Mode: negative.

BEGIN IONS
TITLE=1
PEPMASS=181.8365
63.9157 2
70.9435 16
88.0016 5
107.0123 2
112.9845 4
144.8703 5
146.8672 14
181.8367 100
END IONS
Likely inorganic or metal-containing ion. A better scan would help confirm this. Confidence 0.78. It comes off at 30.3 min. CE 21.5.

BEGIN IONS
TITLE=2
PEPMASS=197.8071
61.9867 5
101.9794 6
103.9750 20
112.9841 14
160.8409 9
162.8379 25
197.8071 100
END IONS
Likely inorganic or metal-containing ion. Confidence 0.80. It comes off at 30.3 min. CE 21.5.

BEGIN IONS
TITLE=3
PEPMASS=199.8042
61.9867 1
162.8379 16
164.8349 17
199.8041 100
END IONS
Likely inorganic or metal-containing ion. A better scan would help confirm this. Confidence 0.78. It comes off at 30.3 min. CE 21.5.

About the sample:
Organism or sample type: Solanum lycopersicum
Mass spectrometer: Thermo Q Exactive Plus Orbitrap
Preparation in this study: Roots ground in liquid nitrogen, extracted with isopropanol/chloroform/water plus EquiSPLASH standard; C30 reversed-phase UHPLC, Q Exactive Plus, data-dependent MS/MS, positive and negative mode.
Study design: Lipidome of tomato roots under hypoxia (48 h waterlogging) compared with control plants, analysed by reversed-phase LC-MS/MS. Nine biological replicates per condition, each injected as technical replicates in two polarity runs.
Run details: treatment: control (no waterlogging); extract: isopropanol/chloroform/methanol lipid extraction; strain: Moneymaker; method: C30 reversed phase, negative mode; material: roots
Study: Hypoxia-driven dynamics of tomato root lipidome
